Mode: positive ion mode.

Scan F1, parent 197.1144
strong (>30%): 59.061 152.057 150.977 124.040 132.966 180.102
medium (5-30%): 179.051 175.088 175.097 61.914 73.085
Neutral losses: C2H7N to 152.057. By mass alone: 124.040 C6H6NO2+. Retention time: 9.1 min. Collision energy 35.

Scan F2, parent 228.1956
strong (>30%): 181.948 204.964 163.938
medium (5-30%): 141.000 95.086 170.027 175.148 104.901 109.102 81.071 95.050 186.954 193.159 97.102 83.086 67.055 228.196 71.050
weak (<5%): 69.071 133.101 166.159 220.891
Tentative composition C13H26NO2+. Much of the strong signal is not assigned to this ion. The spectrum may be mixed. Retention time: 9.1 min. Collision energy 35.

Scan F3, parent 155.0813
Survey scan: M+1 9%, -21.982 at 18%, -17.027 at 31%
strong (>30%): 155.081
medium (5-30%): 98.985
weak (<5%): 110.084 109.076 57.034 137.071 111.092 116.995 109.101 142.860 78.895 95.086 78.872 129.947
C7H11N2O2+; most likely C7H10N2O2 as [M+H]+. No structure assigned. Retention time: 9.1 min. Collision energy 35.

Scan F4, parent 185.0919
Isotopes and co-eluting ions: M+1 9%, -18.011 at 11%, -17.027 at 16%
strong (>30%): 179.950 149.071 [C8H9N2O+ (2 H2O lost)] 167.081 [C8H11N2O2+ (H2O lost)] 185.092 [C8H13N2O3+ (precursor)]
medium (5-30%): 102.903 161.940 107.061 [C6H7N2+ (C2H6O3 lost)] 121.076 [C7H9N2+ (CH2O2 + H2O lost)] 123.092 [C7H11N2+ (CH2O3 lost)] 123.055 [C6H7N2O+ (C2H6O2 lost)]
weak (<5%): 126.895 132.037 80.022
C8H13N2O3+; most likely C8H12N2O3 as [M+H]+. No structure assigned. Retention time: 9.1 min. Collision energy 35.

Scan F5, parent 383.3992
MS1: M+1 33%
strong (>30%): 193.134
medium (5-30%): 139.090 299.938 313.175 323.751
Formula candidates: C24H51N2O+, score 0.29. Retention time: 9.1 min. Collision energy 35.

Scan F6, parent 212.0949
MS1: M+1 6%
strong (>30%): 212.095 [C7H18NO4S+ (precursor)]
medium (5-30%): 90.092 [C4H12NO+] 123.011 [C3H7O3S+ (C4H11NO lost)]
weak (<5%): 72.081 [C4H10N+] 168.069 [C5H14NO3S+ (C2H4O lost)] 59.050 [C3H7O+] 58.066 [C3H8N+] 88.076 [C4H10NO+]
Ion formula C7H18NO4S+; adduct and structure open. Retention time: 9.1 min. Collision energy 35.
Chance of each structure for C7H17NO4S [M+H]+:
C[N+](C)(CCO)CCCS(=O)(=O)[O-]: 30%
other: 70%

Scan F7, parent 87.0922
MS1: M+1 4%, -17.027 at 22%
strong (>30%): 70.066 [C4H8N+ (NH3 lost)]
medium (5-30%): 87.092 [C4H11N2+ (precursor)]
weak (<5%): 58.066 53.039
C4H11N2+; most likely C4H10N2 as [M+H]+. No structure assigned. Retention time: 9.1 min. Collision energy 35.
Chance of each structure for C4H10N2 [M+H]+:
2-methylprop-1-ene-1,1-diamine, CC(C)=C(N)N: 11%
1-imino-2-methylpropan-2-amine, CC(C)(N)C=N: 4%
but-3-ene-1,1-diamine, C=CCC(N)N: 4%
2-(methylideneamino)propan-2-amine, C=NC(C)(C)N: 4%
pyrrolidin-3-amine, NC1CCNC1: 3%
other: 74%

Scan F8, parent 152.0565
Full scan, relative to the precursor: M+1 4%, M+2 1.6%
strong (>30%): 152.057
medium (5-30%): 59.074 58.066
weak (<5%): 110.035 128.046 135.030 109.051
Neutral losses: NH3 to 135.030. By mass alone: 135.030 C5H3N4O+, 110.035 C4H4N3O+, 109.051 C4H5N4+. Retention time: 9.2 min. Collision energy 35.

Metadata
Acquired on: Q Exactive
Run details: time: 6 hours; dose: 90 nM; setting: Puget Sound seawater, 8 m depth, summer; latitude and longitude as deposited: 48.15 N, 123.01 W; method: HILIC positive mode DDA; treatment: 13C7,15N-labelled homarine; material: marine particulate matter on filter
Title: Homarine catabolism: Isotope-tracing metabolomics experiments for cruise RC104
